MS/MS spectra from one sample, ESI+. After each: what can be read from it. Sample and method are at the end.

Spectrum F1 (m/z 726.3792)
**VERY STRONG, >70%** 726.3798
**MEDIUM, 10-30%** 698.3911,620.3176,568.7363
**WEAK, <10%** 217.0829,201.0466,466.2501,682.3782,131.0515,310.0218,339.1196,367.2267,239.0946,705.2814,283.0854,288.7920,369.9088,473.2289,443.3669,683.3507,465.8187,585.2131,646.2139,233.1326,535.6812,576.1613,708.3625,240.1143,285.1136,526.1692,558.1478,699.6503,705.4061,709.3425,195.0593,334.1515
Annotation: Likely formula C34H53N7O9 ([M+Na]+, ion C34H53N7NaO9+). This ion alone may not settle the call. Estimated probability 0.79. It comes off at 269 s.

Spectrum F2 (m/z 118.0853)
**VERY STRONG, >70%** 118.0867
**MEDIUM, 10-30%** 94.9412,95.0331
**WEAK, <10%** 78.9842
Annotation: Tentative composition C5H12NO2+. This scan alone may not settle the call. It comes off at 270 s.

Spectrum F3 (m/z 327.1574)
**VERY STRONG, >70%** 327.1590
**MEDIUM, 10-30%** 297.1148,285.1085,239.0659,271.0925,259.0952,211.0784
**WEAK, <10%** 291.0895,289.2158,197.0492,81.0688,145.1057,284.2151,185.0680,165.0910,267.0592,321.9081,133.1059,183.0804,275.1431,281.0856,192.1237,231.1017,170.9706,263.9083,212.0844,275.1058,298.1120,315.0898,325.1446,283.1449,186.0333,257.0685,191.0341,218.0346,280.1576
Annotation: Tentative composition C20H23O4+. This scan alone may not settle the call. It comes off at 275 s.

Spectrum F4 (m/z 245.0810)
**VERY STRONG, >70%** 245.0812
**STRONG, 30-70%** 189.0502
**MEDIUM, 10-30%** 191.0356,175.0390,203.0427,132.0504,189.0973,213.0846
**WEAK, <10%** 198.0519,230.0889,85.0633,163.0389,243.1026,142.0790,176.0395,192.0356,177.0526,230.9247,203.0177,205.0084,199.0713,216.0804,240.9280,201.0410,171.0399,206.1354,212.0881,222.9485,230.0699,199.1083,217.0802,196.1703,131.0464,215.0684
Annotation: Tentative composition C14H13O4+. It comes off at 275 s.

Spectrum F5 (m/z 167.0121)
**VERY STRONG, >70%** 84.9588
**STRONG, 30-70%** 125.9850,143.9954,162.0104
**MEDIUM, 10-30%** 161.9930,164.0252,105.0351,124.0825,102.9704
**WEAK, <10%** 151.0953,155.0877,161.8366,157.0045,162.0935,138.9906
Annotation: Probably not a sample metabolite as such: calcium adduct ion, CaC5H7N2O2+. This scan alone may not settle the call. Estimated probability 0.83. It comes off at 277 s.

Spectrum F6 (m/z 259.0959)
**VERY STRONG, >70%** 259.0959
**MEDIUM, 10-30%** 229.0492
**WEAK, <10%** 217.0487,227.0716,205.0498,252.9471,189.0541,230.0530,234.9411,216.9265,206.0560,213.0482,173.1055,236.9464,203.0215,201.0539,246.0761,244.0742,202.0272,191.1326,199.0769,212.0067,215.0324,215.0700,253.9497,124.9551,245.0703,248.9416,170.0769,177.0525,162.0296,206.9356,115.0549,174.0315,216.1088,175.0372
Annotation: Likely formula C15H14O4 ([M+H]+, ion C15H15O4+). Estimated probability 0.81. It comes off at 278 s.
Ranked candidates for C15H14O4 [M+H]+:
Xanthoxyletin, COc1c2c(cc3oc(=O)ccc13)OC(C)(C)C=C2 (0.05)
5-Methoxyseselin, COc1cc2c(c3oc(=O)ccc13)C=CC(C)(C)O2 (0.04)
Alloxanthoxyletin, COc1cc2oc(=O)ccc2c2c1C=CC(C)(C)O2 (0.04)
something else (0.87)

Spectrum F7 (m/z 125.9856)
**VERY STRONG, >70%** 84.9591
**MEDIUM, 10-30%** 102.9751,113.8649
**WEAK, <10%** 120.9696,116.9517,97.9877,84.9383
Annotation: Likely inorganic or metal-containing ion. Estimated probability 0.80. It comes off at 278 s.

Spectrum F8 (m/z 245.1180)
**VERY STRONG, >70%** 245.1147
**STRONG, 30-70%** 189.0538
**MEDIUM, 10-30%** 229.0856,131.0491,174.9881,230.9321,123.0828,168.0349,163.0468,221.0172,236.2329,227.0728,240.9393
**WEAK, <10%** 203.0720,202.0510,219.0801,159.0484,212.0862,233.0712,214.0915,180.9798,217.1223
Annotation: [M+H]+ of C15H16O3; a weak lead is Osthole, COc1ccc2ccc(=O)oc2c1CC=C(C)C or something close to it. It comes off at 279 s.

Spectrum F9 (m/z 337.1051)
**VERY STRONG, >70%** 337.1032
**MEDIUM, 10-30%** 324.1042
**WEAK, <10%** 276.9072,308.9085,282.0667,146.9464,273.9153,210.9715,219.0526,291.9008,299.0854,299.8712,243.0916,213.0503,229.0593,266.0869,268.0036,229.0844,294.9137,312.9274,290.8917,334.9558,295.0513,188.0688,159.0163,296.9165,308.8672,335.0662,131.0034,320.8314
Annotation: Tentative composition C18H18NaO5+. This ion alone may not settle the call. It comes off at 282 s.

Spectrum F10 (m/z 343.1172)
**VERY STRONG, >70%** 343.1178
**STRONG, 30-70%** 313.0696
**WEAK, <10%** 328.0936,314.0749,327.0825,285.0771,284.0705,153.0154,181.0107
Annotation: Likely formula C19H18O6 ([M+H]+, ion C19H19O6+). This scan alone may not settle the call. Estimated probability 0.76. It comes off at 294 s.

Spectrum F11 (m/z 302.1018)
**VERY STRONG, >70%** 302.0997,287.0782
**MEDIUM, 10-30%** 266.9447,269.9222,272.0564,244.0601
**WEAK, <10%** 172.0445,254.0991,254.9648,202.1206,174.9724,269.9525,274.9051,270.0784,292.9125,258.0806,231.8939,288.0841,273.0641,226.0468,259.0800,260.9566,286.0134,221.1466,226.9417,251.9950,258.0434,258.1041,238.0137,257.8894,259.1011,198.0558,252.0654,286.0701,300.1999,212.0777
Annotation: Tentative composition C16H16NO5+. Estimated probability 0.69. It comes off at 295 s.

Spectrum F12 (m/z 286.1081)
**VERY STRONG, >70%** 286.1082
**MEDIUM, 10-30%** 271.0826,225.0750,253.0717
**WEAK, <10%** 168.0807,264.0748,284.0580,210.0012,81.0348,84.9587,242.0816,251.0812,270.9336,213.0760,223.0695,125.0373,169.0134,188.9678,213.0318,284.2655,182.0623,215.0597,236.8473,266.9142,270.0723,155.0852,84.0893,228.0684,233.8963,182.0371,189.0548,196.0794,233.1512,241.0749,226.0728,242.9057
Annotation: Main product ions: 242.0816 C14H12NO3+, 168.0807 C12H10N+, 81.0348 C5H5O+. [M+H]+ of C16H15NO4; a weak lead is Arborinine, COc1cc2c(c(O)c1OC)c(=O)c1ccccc1n2C or something close to it. It comes off at 296 s.

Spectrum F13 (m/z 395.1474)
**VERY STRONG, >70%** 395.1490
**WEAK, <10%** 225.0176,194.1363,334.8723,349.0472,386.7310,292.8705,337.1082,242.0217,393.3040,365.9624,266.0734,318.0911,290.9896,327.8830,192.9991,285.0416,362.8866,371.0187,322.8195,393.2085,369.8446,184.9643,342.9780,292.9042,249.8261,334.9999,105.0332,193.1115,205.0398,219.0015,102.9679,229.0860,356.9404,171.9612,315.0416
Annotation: Tentative composition C21H24NaO6+. This scan alone may not settle the call. It comes off at 299 s.

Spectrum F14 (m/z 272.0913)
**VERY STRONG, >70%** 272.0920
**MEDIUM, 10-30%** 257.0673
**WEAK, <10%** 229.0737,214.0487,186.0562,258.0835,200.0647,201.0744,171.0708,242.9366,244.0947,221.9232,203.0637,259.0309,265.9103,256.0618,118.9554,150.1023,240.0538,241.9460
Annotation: Likely formula C15H13NO4 ([M+H]+, ion C15H14NO4+). Estimated probability 0.87. It comes off at 300 s.
Ranked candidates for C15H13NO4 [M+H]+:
6,8-dimethoxy-3-methyl-9H-carbazole-1,4-dione, COc1cc(OC)c2[nH]c3c(c2c1)C(=O)C(C)=CC3=O (0.14)
8-hydroxy-3,7-dimethoxy-4-methylindeno[1,2-b]pyridin-5-one, COc1cc2c(cc1O)-c1ncc(OC)c(C)c1C2=O (0.08)
5,7-dimethoxy-3-methyl-9H-carbazole-1,4-dione, COc1cc(OC)c2c3c([nH]c2c1)C(=O)C=C(C)C3=O (0.06)
COC1=C(OC)C2=C3NC=CC(C)=C3C(=O)C2=CC1=O (0.05)
something else (0.67)

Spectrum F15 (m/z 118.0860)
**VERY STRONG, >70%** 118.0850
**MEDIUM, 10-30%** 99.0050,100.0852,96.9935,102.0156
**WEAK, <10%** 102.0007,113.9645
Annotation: Tentative composition C5H12NO2+. It comes off at 306 s.

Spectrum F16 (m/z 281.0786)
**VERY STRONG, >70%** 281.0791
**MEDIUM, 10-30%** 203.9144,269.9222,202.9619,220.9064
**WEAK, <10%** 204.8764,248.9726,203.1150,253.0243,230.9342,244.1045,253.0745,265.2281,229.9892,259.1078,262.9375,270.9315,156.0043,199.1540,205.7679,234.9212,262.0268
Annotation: The ion is C15H14NaO4+. This ion alone may not settle the call. It comes off at 306 s.

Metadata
Sample origin: Citrus sinensis
Acquired on: maXis 4G
Preparation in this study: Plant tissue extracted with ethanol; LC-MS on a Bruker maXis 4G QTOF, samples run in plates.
Strain: Ruby Red
Hlb disease rating: 4
Genotype: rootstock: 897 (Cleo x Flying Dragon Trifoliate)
Health: Sick
Material: Leaf
Dataset: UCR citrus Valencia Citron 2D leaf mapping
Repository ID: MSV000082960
